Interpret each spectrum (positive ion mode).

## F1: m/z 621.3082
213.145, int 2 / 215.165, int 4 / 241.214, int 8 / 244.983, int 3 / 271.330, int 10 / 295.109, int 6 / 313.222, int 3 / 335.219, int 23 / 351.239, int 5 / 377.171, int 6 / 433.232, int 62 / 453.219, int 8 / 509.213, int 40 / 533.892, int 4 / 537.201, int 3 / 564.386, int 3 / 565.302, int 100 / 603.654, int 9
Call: Ion formula C33H51O7P2+; adduct and structure open. A better scan would help confirm this. Retention 39.9 min.

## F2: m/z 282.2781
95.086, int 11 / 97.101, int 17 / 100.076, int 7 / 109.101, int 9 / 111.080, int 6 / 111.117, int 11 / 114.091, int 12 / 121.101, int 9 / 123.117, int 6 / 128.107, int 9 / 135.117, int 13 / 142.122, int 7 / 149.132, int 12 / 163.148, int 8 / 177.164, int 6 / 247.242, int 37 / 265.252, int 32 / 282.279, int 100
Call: Tentatively the lipid FA 18:1 amide (C18H35NO, [M+H]+). Retention 39.5 min.
Assigned peaks: 282.279 = C18H36NO+ (precursor); 265.252 = C18H33O+; 247.242 = C18H31+; 149.132 = C11H17+; 142.122 = C8H16NO+; 135.117 = C10H15+; 128.107 = C7H14NO+; 123.117 = C9H15+; 121.101 = C9H13+; 114.091 = C6H12NO+; 111.117 = C8H15+; 111.080 = C7H11O+; 109.101 = C8H13+; 100.076 = C5H10NO+; 97.101 = C7H13+; 95.086 = C7H11+

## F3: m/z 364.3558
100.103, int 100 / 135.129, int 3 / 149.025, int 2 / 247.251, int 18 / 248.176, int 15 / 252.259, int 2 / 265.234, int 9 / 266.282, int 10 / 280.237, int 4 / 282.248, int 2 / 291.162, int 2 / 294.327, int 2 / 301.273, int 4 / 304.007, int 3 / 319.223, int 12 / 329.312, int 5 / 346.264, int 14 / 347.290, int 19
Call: Ion formula C24H46NO+; adduct and structure open. A better scan would help confirm this. Much of the strong signal is not assigned to this ion. Retention 39.2 min.

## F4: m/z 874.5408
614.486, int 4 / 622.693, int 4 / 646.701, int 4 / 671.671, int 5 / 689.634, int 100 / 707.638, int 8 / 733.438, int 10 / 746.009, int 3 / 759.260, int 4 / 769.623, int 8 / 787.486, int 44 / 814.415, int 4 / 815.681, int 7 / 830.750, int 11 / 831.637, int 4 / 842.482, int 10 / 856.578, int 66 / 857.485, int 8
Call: Best ion formula, uncertain: C45H81NO13P+. Another ion of the same compound would help confirm this. Much of the strong signal is not assigned to this ion. Retention 39.4 min.

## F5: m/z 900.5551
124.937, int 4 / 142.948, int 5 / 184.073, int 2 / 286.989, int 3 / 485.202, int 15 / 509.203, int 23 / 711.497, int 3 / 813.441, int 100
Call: Best ion formula, uncertain: C47H83NO13P+. Another ion of the same compound would help confirm this. Retention 39.5 min.

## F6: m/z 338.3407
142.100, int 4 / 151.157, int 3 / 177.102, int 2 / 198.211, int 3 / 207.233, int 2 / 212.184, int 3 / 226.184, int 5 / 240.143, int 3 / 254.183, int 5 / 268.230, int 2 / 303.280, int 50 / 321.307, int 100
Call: Ion formula C22H44NO+; adduct and structure open. A better scan would help confirm this. Much of the strong signal is not assigned to this ion. Retention 38.4 min.

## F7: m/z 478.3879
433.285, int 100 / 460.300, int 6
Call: Best ion formula, uncertain: C29H52NO4+. A better scan would help confirm this. Much of the strong signal is not assigned to this ion. Retention 39.2 min.

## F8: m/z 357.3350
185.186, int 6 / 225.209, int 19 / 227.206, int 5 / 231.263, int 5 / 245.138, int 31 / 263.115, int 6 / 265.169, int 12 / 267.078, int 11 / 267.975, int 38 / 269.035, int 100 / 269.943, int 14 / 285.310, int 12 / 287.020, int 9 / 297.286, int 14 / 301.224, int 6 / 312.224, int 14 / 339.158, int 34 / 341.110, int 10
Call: Best ion formula, uncertain: C22H45O3+. Another ion of the same compound would help confirm this. Retention 39.5 min.

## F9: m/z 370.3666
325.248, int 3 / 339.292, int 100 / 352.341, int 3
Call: Ion formula C23H48NO2+; adduct and structure open. A better scan would help confirm this. Much of the strong signal is not assigned to this ion. Retention 39.3 min.

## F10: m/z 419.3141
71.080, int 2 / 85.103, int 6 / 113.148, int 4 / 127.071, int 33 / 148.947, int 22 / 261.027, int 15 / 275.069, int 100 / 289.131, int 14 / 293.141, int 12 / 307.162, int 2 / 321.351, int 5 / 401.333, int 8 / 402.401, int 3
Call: Ion formula C26H43O4+; adduct and structure open. A better scan would help confirm this. Much of the strong signal is not assigned to this ion. Retention 39.4 min.

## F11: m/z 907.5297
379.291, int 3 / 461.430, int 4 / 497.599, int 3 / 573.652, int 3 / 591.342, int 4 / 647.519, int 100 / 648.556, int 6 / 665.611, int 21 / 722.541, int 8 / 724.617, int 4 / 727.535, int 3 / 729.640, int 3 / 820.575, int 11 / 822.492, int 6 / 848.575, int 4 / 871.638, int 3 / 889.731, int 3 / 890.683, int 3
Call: Best ion formula, uncertain: C49H80O13P+. A better scan would help confirm this. Retention 38.7 min.
Assigned peaks: 647.519 = C47H67O+

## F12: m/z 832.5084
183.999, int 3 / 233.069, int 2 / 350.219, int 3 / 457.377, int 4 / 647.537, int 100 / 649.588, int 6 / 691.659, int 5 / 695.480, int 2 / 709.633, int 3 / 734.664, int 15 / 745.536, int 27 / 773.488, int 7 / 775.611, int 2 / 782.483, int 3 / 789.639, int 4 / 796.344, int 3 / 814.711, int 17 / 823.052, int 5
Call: Ion formula C46H75NO10P+; adduct and structure open. A better scan would help confirm this. Retention 39.1 min.
Assigned peaks: 647.537 = C44H71O3+

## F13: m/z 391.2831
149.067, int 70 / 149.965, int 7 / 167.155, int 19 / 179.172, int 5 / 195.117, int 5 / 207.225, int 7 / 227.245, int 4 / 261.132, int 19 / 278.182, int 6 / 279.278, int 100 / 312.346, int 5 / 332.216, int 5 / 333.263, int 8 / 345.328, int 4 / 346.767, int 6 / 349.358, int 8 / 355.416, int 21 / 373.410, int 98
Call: Best ion formula, uncertain: C24H39O4+. A better scan would help confirm this. Much of the strong signal is not assigned to this ion. Retention 38.9 min.

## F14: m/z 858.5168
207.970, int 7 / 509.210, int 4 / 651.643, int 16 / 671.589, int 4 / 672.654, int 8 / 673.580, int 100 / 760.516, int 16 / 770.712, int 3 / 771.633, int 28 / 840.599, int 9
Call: Ion formula C46H78NNaO10P+; adduct and structure open. A better scan would help confirm this. Retention 40.1 min.

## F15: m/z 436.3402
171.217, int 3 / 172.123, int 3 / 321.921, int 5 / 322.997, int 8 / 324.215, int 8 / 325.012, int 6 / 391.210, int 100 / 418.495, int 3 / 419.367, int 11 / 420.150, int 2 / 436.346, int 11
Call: Best ion formula, uncertain: C26H46NO4+. A better scan would help confirm this. Much of the strong signal is not assigned to this ion. Retention 39.1 min.

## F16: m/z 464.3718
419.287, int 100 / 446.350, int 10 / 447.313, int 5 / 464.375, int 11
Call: Ion formula C28H50NO4+; adduct and structure open. A better scan would help confirm this. Much of the strong signal is not assigned to this ion. Retention 39.4 min.

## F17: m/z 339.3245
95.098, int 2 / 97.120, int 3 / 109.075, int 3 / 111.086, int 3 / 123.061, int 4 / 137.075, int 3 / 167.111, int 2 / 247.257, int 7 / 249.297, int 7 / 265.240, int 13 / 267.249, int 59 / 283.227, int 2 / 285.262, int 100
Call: Ion formula C22H43O2+; adduct and structure open. A better scan would help confirm this. Much of the strong signal is not assigned to this ion. Retention 39.5 min.

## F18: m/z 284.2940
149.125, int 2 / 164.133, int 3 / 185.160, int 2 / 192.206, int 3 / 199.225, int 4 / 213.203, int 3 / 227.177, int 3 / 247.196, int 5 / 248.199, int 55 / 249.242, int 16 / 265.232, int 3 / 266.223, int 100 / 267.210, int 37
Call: Best ion formula, uncertain: C18H38NO+. A better scan would help confirm this. Much of the strong signal is not assigned to this ion. Retention 39.2 min.

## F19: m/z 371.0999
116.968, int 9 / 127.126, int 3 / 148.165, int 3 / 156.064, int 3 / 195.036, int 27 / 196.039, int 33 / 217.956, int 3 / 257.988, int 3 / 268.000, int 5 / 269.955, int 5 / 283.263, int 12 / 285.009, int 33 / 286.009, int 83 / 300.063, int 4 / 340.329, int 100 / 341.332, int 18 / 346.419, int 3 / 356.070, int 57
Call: Reads as siloxane background ion. A better scan would help confirm this. Retention 39.8 min.

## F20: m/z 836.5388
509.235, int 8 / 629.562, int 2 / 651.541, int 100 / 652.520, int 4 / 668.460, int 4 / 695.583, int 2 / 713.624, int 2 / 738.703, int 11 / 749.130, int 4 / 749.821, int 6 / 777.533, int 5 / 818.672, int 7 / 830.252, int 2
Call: Best ion formula, uncertain: C46H79NO10P+. Retention 39.1 min.

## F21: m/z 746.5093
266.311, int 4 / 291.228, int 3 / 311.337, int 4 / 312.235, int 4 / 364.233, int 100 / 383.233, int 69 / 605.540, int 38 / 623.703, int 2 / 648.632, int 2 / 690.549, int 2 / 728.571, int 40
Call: Best ion formula, uncertain: C43H73NO7P+. A better scan would help confirm this. Retention 38.8 min.

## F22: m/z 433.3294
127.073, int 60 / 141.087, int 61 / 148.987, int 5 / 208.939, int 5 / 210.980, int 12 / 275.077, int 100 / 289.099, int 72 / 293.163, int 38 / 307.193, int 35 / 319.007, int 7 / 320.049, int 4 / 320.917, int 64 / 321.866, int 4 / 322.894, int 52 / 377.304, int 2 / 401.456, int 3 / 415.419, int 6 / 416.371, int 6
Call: Best ion formula, uncertain: C27H45O4+. Another ion of the same compound would help confirm this. Much of the strong signal is not assigned to this ion. Retention 40.1 min.

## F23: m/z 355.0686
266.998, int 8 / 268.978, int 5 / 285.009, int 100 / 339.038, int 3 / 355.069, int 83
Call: Reads as siloxane background ion. Retention 39.7 min.

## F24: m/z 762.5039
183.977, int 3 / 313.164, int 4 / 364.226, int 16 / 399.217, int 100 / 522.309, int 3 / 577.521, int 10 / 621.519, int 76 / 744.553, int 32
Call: Tentatively the lipid PA 40:8 (C43H69O8P, [M+NH4]+). Retention 38.6 min.
Assigned peaks: 577.521 = C40H67NO+•; 399.217 = C24H31O5+

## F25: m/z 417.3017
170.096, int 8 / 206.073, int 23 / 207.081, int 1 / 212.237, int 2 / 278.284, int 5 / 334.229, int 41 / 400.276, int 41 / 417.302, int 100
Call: Mass differences fit NH3 to 400.276. By mass alone: 170.096 C12H12N+. Candidate ion formulas, none certain: C26H42ClN2+, score 0.42. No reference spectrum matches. Retention 38.5 min.

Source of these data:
Organism: Mus musculus
Instrument: LTQ Orbitrap Velos
Sample: method: LC-MS/MS lipidomics, positive mode, C18 150 mm; time: 2 days; material: brain cortex; treatment: wild-type West Nile virus; strain: C57BL/6J; extract: MPLEx chloroform/methanol, lipid phase
Title: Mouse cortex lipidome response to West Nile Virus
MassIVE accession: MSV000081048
